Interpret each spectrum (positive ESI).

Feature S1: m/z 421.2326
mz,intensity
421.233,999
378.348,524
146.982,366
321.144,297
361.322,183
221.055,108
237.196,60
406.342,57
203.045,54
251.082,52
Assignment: The ion is C18H39NaO7P+. RT 12.5 min.
Fragment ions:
  421.233 C18H39NaO7P+ (precursor)
  321.144 C12H27NaO6P+
  221.055 C6H15NaO5P+
  203.045 C6H13NaO4P+
  146.982 C2H5NaO4P+

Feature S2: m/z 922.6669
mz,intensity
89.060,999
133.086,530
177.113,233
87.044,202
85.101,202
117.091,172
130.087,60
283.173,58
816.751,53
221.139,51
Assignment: Ion C45H96NO17+, likely [M+NH4]+ of C45H92O17; structure open. RT 11.0 min.
Ranked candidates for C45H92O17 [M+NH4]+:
  CCCCCCCCCCCCCOCCOCCOCCOCCOCCOCCOCCOCCOCCOCCOCCOCCOCCOCCOCCOCCO (0.41)
  CC(C)CCCCCCCCCCOCCOCCOCCOCCOCCOCCOCCOCCOCCOCCOCCOCCOCCOCCOCCOCCO (0.03)
  none of these (0.56)
Fragment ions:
  221.139 C10H21O5+
  177.113 C8H17O4+
  133.086 C6H13O3+
  117.091 C6H13O2+
  89.060 C4H9O2+
  87.044 C4H7O2+
  85.101 C6H13+

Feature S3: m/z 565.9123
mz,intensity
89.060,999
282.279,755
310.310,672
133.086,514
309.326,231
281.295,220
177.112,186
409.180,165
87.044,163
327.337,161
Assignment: Fragments with one fitting formula: 133.086 C6H13O3+, 89.060 C4H9O2+, 87.044 C4H7O2+. RT 11.2 min.

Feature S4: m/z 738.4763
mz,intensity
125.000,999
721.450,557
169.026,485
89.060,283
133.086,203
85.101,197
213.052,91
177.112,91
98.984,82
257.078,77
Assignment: Precursor loses NH3 to 721.450. Fragments with one fitting formula: 133.086 C6H13O3+, 89.060 C4H9O2+, 85.101 C6H13+. RT 10.3 min.

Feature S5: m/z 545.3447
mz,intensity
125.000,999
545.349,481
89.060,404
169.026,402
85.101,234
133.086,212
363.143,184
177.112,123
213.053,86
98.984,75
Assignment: [M+H]+ of C25H53O10P; a weak lead is CCCCCCCCCCCCCOCCOCCOCCOCCOCCOCCOP(=O)(O)O or something close to it. RT 10.2 min.
Ranked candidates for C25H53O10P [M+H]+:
  CCCCCCCCCCCCCOCCOCCOCCOCCOCCOCCOP(=O)(O)O (0.18)
  CC(C)CCCCCCCCCCOCCOCCOCCOCCOCCOCCOP(=O)(O)O (0.08)
  none of these (0.74)
Fragment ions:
  545.349 C25H54O10P+ (precursor)
  213.053 C6H14O6P+
  177.112 C8H17O4+
  169.026 C4H10O5P+
  133.086 C6H13O3+
  125.000 C2H6O4P+
  98.984 H4O4P+
  89.060 C4H9O2+
  85.101 C6H13+

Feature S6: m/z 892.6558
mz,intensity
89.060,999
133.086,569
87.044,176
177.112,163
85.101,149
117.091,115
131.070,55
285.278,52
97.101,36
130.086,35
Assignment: [M+NH4]+ of C44H90O16; a weak lead is CCCCCCCCCCCCCCOCCOCCOCCOCCOCCOCCOCCOCCOCCOCCOCCOCCOCCOCCOCCO or something close to it. RT 11.2 min.
Ranked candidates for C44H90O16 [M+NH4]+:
  CCCCCCCCCCCCCCOCCOCCOCCOCCOCCOCCOCCOCCOCCOCCOCCOCCOCCOCCOCCO (0.33)
  none of these (0.67)
Fragment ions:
  285.278 C18H37O2+
  177.112 C8H17O4+
  133.086 C6H13O3+
  131.070 C6H11O3+
  117.091 C6H13O2+
  89.060 C4H9O2+
  87.044 C4H7O2+
  85.101 C6H13+

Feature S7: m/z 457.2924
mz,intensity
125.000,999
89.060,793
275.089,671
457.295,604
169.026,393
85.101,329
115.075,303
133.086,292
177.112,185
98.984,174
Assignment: [M+H]+ of C21H45O8P; a weak lead is CCCCCCCCCCCCCOCCOCCOCCOCCOP(=O)(O)O or something close to it. RT 10.2 min.
Ranked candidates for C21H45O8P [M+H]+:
  CCCCCCCCCCCCCOCCOCCOCCOCCOP(=O)(O)O (0.32)
  CC(C)CCCCCCCCCCOCCOCCOCCOCCOP(=O)(O)O (in silico) (0.03)
  none of these (0.65)
Fragment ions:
  457.295 C21H46O8P+ (precursor)
  275.089 C8H20O8P+
  177.112 C8H17O4+
  169.026 C4H10O5P+
  133.086 C6H13O3+
  125.000 C2H6O4P+
  115.075 C6H11O2+
  98.984 H4O4P+
  89.060 C4H9O2+
  85.101 C6H13+

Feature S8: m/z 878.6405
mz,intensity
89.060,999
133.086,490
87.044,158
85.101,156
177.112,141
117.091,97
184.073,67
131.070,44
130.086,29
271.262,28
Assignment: [M+NH4]+ of C43H88O16; a weak lead is CCCCCCCCCCCCCOCCOCCOCCOCCOCCOCCOCCOCCOCCOCCOCCOCCOCCOCCOCCO or something close to it. RT 11.0 min.
Ranked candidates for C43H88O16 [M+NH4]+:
  CCCCCCCCCCCCCOCCOCCOCCOCCOCCOCCOCCOCCOCCOCCOCCOCCOCCOCCOCCO (0.14)
  none of these (0.86)
Fragment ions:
  177.112 C8H17O4+
  133.086 C6H13O3+
  131.070 C6H11O3+
  117.091 C6H13O2+
  89.060 C4H9O2+
  87.044 C4H7O2+
  85.101 C6H13+

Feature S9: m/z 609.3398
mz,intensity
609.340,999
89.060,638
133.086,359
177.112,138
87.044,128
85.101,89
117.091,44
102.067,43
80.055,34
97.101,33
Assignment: [M+Na]+ of C34H50O8, probably Cc1cc(CCC(=O)OCCOCCOCCOC(=O)CCc2cc(C)c(O)c(C(C)(C)C)c2)cc(C(C)(C)C)c1O. Class: Benzene and substituted derivatives. This ion alone may not settle the call. RT 11.1 min.
Fragment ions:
  609.340 C34H50NaO8+ (precursor)
  117.091 C6H13O2+
  97.101 C7H13+
  87.044 C4H7O2+
  85.101 C6H13+

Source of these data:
Source given for the study: environmental samples
Mass spectrometer: Q Exactive
Extract: solid phase extraction (PPL), methanol
Method: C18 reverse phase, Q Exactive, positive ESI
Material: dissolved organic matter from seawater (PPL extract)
Data set: Lab ETNP 2017 and 2018
Accession: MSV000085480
